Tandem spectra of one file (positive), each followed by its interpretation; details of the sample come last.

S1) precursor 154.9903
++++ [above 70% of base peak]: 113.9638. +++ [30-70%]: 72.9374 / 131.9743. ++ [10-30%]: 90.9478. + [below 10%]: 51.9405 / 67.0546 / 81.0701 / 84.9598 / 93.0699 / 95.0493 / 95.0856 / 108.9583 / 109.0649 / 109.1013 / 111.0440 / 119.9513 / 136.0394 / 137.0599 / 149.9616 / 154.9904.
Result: Likely inorganic or metal-containing ion. tR 505 s.

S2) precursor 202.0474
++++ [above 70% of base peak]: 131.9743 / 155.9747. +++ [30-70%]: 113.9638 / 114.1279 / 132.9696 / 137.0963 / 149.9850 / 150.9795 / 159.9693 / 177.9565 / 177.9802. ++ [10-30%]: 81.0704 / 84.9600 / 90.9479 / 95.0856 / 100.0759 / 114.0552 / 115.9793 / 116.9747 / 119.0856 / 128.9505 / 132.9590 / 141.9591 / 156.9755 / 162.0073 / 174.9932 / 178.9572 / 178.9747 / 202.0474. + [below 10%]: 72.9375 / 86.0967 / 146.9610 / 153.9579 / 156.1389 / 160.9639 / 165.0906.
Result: Ion formula probably C9H9NNaO3+. Another ion of the same compound would help confirm this. Much of the strong signal is not assigned to this ion. tR 503 s.

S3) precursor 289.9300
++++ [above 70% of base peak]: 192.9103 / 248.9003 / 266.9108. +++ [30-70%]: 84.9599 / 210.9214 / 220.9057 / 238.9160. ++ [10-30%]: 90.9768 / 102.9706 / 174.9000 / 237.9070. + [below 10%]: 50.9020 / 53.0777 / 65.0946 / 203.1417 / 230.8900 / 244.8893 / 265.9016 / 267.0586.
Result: Likely inorganic or metal-containing ion. tR 501 s.

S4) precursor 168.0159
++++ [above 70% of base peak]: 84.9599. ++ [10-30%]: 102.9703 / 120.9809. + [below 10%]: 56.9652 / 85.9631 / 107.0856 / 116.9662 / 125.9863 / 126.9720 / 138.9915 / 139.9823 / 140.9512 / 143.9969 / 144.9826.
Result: Likely inorganic or metal-containing ion. tR 494 s.

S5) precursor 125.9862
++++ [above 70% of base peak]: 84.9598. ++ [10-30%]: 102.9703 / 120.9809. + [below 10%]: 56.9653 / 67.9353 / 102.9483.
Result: Reads as calcium adduct ion (CaC3H4NO2+). tR 497 s.

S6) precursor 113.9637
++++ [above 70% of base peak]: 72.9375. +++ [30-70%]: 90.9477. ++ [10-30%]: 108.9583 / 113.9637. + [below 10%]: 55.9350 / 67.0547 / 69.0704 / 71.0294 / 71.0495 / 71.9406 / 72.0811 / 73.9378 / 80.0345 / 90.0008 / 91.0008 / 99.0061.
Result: Reads as iron adduct ion (FeC2H4NO+). tR 496 s.

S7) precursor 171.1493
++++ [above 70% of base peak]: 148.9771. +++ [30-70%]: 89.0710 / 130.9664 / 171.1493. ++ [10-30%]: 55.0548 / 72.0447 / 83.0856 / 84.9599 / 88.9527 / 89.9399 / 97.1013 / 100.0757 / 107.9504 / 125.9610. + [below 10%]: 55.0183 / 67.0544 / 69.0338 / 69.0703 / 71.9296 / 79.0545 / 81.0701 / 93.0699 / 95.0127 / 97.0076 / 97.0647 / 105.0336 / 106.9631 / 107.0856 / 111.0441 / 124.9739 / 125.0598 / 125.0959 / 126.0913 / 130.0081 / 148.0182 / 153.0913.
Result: Ion formula probably C9H19N2O+. Much of the strong signal is not assigned to this ion. tR 499 s.

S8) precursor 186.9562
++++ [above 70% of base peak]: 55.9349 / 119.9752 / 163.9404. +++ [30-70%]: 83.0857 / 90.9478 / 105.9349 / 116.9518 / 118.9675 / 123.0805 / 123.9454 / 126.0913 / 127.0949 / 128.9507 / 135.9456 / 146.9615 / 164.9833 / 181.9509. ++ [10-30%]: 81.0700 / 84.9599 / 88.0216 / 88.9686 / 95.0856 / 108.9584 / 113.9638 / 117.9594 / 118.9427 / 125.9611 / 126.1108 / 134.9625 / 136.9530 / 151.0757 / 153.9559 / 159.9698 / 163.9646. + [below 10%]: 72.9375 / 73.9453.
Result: Likely inorganic or metal-containing ion. tR 497 s.

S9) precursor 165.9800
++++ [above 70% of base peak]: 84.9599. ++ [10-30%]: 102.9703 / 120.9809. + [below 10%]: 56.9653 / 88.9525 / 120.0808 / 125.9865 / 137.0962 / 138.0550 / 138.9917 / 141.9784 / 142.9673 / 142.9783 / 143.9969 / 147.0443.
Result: Likely inorganic or metal-containing ion. tR 497 s.

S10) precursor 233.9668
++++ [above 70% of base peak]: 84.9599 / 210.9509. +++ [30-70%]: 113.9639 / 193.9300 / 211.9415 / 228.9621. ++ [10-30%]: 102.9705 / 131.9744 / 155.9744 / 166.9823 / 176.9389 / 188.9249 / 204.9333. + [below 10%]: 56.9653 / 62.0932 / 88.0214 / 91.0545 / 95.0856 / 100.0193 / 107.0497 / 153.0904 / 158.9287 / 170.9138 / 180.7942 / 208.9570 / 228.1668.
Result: Likely inorganic or metal-containing ion. tR 492 s.

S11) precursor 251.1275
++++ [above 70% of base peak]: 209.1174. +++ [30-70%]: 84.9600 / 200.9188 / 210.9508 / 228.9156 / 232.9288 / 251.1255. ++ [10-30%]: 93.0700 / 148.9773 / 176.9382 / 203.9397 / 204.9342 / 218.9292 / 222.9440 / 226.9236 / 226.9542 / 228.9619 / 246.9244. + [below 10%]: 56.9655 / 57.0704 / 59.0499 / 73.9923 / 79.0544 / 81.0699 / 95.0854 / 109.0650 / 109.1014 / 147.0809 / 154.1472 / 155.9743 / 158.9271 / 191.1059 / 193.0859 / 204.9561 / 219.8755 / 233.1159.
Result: Ion formula C14H19O4+; adduct and structure open. A better scan would help confirm this. Much of the strong signal is not assigned to this ion. tR 491 s.

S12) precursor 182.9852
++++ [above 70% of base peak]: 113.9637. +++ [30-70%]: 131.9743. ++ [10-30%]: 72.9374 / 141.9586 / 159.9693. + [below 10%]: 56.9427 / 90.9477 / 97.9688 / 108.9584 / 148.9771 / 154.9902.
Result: Likely inorganic or metal-containing ion. tR 504 s.

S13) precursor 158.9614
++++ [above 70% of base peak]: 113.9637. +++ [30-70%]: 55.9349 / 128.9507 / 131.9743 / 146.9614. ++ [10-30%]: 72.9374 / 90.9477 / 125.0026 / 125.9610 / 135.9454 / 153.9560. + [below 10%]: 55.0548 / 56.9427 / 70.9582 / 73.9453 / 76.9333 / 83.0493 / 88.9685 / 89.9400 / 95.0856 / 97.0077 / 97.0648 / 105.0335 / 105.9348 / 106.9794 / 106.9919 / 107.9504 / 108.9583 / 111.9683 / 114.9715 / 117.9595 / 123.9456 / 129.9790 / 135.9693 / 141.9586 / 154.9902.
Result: Likely inorganic or metal-containing ion. tR 495 s.

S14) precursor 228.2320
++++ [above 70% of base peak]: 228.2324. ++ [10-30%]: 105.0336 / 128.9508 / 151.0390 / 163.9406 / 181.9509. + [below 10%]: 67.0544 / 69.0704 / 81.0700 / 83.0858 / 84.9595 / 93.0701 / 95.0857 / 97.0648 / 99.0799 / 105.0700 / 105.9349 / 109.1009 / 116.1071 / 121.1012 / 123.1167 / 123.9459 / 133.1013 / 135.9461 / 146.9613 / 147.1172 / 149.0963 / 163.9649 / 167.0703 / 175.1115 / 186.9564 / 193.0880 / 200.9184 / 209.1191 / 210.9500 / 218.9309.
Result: Ion formula C14H30NO+; adduct and structure open. A better scan would help confirm this. tR 503 s.

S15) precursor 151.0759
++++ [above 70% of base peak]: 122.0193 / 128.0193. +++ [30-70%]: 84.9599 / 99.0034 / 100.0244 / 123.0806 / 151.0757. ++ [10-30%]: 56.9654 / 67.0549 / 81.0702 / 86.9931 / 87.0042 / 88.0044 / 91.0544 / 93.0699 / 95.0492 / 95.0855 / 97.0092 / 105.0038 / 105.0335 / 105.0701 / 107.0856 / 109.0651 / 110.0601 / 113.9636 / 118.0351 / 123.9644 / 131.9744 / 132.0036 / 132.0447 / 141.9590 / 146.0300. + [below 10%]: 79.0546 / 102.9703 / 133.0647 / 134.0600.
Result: Ion formula C9H11O2+; adduct and structure open. A better scan would help confirm this. Much of the strong signal is not assigned to this ion. tR 501 s.

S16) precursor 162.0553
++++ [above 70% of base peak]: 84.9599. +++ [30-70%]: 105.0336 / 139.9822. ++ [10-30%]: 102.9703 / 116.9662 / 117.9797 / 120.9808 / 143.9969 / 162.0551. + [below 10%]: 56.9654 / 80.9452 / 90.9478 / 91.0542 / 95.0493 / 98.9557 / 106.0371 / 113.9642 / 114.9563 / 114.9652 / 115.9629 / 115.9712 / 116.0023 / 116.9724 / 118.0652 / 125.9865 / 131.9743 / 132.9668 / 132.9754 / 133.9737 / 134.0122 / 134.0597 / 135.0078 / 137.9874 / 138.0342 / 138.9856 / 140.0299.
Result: Ion formula probably C9H8NO2+. Much of the strong signal is not assigned to this ion. tR 494 s.

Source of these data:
Source: Homo sapiens
Instrument: Q Exactive
Preparation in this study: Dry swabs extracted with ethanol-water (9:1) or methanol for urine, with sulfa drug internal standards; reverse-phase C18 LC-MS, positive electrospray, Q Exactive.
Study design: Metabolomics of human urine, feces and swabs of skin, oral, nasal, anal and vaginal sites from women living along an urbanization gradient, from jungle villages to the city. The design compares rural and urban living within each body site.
Extract: methanol
Method: C18 positive ESI, Q Exactive
Material: urine
Clinical group: healthy
Project: Amerindians UrbanizationGradient
